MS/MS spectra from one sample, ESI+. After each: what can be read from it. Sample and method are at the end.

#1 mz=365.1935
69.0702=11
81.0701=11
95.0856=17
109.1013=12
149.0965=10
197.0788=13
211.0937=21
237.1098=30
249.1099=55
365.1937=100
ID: Ion formula probably C18H30NaO6+. Confidence 0.81. Eluted at 299 s.

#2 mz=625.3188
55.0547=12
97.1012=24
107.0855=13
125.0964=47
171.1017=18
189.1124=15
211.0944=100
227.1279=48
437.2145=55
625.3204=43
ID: Ion formula probably C30H50NaO12+. Eluted at 287 s.

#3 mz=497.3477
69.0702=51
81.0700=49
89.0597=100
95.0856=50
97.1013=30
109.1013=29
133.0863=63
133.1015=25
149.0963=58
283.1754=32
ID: Ion formula probably C28H49O7+. This ion alone may not settle the call. Confidence 0.60. Eluted at 275 s.

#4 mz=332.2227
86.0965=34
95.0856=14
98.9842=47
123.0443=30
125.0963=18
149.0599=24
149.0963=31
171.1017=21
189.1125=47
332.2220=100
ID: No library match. No confident formula. Small ions: 171.1017 C9H15O3+, 149.0963 C10H13O+, 125.0963 C8H13O+, 123.0443 C7H7O2+, 86.0965 C5H12N+. Commonly read as 86.0965 (leucine or isoleucine immonium), though other structures fit. Eluted at 277 s.

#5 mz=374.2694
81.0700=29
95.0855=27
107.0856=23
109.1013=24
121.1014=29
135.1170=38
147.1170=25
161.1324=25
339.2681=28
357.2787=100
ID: Ion formula probably C23H36NO3+. This ion alone may not settle the call. Confidence 0.65. Eluted at 296 s.

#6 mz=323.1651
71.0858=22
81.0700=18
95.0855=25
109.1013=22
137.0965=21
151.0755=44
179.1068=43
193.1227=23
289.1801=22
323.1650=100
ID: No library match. Formula candidates: C21H23O3+ (score 0.33, explains 91%). Small ions: 137.0965 C9H13O+, 109.1013 C8H13+, 95.0855 C7H11+, 81.0700 C6H9+, 71.0858 C5H11+. Eluted at 277 s.

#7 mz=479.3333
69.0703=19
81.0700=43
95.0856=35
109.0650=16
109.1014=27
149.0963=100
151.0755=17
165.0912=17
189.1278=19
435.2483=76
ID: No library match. No confident formula. Small ions: 149.0963 C10H13O+, 109.1014 C8H13+, 95.0856 C7H11+, 81.0700 C6H9+, 69.0703 C5H9+. Eluted at 280 s.

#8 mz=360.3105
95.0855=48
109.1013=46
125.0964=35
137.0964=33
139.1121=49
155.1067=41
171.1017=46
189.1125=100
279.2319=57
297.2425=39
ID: Likely formula C20H38O4 ([M+NH4]+, ion C20H42NO4+). Confidence 0.80. Eluted at 287 s.

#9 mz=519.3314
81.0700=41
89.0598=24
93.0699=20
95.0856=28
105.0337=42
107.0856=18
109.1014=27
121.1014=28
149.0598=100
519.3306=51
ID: Ion formula probably C30H47O7+. Confidence 0.81. Eluted at 286 s.

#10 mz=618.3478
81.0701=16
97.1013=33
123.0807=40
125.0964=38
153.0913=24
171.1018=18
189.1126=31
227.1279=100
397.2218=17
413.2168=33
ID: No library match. Formula candidates: C30H52NO12+ (score 0.67, explains 92%). Small ions: 171.1018 C9H15O3+, 153.0913 C9H13O2+, 125.0964 C8H13O+, 123.0807 C8H11O+, 97.1013 C7H13+. Eluted at 281 s.

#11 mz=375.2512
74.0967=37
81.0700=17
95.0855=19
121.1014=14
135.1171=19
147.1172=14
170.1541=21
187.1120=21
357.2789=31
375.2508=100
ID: Likely formula C21H36O4 ([M+Na]+, ion C21H36NaO4+). A better scan would help confirm this. Confidence 0.88. Eluted at 294 s.

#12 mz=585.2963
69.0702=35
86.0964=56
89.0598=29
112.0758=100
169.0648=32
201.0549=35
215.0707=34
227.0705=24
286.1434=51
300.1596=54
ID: Peaks explained: 300.1596 C18H22NO3+, 286.1434 C17H20NO3+, 201.0549 C12H9O3+, 112.0758 C6H10NO+, 86.0964 C5H12N+, 69.0702 C5H9+. Ion formula probably C35H41N2O6+. Likely class: Benzodioxoles. Confidence 0.59. Eluted at 292 s.

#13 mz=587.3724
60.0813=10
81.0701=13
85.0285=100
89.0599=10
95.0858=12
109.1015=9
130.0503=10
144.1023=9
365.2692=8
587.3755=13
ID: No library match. Formula candidates: C30H55N2O7S+ (score 0.10, explains 100%). Small ions: 130.0503 C5H8NO3+, 95.0858 C7H11+, 89.0599 C4H9O2+, 85.0285 C4H5O2+, 81.0701 C6H9+. Commonly read as 85.0285 (the acylcarnitine marker), though other structures fit. Eluted at 301 s.

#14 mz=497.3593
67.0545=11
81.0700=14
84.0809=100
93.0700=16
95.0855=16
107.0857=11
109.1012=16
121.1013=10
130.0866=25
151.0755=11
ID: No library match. Formula candidates: C27H49N2O6+ (score 0.78, explains 96%). Small ions: 130.0866 C6H12NO2+, 109.1012 C8H13+, 95.0855 C7H11+, 93.0700 C7H9+, 84.0809 C5H10N+. Commonly read as 84.0809 (lysine or pipecolate immonium), though other structures fit. Eluted at 299 s.

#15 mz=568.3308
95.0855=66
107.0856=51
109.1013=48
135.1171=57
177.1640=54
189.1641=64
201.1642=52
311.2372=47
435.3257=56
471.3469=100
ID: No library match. Formula candidates: C30H50NO7S+ (score 0.32, explains 90%). Small ions: 135.1171 C10H15+, 109.1013 C8H13+, 107.0856 C8H11+, 95.0855 C7H11+. Eluted at 307 s.

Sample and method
Sample origin: Homo sapiens
MS platform: Q Exactive
Study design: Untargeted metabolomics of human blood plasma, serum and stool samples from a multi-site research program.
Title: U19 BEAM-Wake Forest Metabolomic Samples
